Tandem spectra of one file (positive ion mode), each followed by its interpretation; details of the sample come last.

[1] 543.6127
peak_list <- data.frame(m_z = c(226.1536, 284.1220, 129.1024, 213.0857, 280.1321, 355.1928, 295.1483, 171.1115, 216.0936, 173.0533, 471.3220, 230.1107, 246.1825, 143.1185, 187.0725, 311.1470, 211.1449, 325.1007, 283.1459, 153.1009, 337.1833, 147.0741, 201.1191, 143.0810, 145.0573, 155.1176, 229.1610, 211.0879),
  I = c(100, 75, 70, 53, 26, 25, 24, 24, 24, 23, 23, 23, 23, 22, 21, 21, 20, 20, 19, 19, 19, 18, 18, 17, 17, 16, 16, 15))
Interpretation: Low-mass fragments fit 143.1185 C7H15N2O+. No formula scored well. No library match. tR 2.5 min.

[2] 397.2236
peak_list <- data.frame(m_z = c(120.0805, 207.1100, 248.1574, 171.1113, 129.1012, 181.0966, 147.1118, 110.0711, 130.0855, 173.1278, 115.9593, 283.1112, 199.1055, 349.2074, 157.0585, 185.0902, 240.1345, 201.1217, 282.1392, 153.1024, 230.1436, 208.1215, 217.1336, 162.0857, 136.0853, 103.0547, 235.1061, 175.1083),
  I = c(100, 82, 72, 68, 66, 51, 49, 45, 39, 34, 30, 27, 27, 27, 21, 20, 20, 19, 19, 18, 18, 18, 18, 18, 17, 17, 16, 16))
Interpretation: Low-mass fragments fit 147.1118 C6H15N2O2+, 120.0805 C8H10N+, 103.0547 C8H7+. Possible markers: 120.0805 (phenylalanine immonium). No formula scored well. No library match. tR 2.5 min.

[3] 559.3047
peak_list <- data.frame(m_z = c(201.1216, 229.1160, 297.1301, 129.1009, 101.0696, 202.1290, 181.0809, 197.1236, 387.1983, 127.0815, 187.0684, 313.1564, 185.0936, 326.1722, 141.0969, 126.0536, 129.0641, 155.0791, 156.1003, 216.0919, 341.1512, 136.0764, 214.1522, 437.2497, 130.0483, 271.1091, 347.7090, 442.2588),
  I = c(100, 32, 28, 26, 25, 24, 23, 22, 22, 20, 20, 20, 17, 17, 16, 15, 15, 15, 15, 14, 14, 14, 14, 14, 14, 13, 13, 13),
  ion = c(NA, NA, NA, "C6H13N2O+", NA, "C7H16N5O2+", "C5H13N2O5+", "C5H17N4O4+", NA, NA, NA, NA, NA, "C15H24N3O5+", NA, NA, NA, NA, NA, NA, NA, "C8H10NO+", NA, NA, NA, NA, NA, NA))
Interpretation: Ion formula probably C24H43N6O9+. A better scan would help confirm this. tR 2.6 min.

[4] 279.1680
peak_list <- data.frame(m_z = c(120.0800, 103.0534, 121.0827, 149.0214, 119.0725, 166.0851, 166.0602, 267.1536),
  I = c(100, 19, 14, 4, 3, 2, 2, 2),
  ion = c("C8H10N+ (C7H13NO3 lost)", "C8H7+ (C7H16N2O3 lost)", NA, NA, NA, NA, NA, NA))
Interpretation: Tentatively 2-[[(2S)-2-amino-3-phenylpropanoyl]amino]hexanoic acid, CCCCC(NC(=O)C(N)Cc1ccccc1)C(=O)O or a related isomer (C15H22N2O3, [M+H]+). Class: Carboxylic acids and derivatives. tR 2.6 min.

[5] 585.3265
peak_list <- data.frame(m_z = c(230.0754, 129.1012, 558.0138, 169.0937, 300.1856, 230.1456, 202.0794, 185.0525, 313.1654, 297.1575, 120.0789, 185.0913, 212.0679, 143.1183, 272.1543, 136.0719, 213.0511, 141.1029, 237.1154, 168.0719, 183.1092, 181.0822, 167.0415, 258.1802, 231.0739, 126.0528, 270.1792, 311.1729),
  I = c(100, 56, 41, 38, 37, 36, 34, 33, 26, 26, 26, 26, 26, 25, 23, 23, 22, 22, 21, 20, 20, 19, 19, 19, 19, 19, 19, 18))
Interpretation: Low-mass fragments fit 143.1183 C7H15N2O+, 141.1029 C7H13N2O+. No formula scored well. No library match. tR 2.6 min.

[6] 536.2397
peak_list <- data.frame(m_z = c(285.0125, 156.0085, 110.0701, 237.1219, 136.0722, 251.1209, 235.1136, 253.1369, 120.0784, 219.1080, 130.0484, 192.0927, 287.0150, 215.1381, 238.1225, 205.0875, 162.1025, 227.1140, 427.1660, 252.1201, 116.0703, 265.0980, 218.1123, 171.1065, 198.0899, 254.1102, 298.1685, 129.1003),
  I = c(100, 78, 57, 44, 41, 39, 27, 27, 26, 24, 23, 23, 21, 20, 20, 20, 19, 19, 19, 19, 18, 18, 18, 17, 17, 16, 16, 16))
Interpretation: Low-mass fragments fit 116.0703 C5H10NO2+. No formula scored well. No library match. tR 2.7 min.

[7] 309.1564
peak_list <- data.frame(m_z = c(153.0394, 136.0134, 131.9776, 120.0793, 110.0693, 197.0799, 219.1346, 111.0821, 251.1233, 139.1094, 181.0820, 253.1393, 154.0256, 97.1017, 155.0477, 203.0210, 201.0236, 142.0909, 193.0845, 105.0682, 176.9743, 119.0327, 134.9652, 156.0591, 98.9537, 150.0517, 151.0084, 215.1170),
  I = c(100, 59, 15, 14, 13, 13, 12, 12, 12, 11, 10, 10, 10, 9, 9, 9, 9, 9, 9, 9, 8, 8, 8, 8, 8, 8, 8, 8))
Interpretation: Low-mass fragments fit 97.1017 C7H13+. No formula scored well. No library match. tR 2.8 min.

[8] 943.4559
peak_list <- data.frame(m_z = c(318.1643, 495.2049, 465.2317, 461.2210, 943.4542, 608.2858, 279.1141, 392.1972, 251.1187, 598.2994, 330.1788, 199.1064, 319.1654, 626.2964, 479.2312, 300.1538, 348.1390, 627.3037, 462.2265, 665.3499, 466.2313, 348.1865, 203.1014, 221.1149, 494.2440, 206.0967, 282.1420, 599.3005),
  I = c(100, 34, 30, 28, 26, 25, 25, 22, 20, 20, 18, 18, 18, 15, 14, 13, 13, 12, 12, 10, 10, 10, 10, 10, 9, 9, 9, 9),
  ion = c(NA, NA, NA, NA, "C45H67N8O12S+ precursor", NA, NA, NA, NA, NA, NA, NA, NA, NA, NA, NA, NA, NA, NA, NA, NA, NA, "C8H15N2O4+", NA, NA, NA, NA, NA))
Interpretation: Ion formula probably C45H67N8O12S+. tR 3.0 min.

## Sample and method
Species: Homo sapiens
Instrument: maXis
Method: organic extract, maXis
Material: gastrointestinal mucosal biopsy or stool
Title: Human dataset
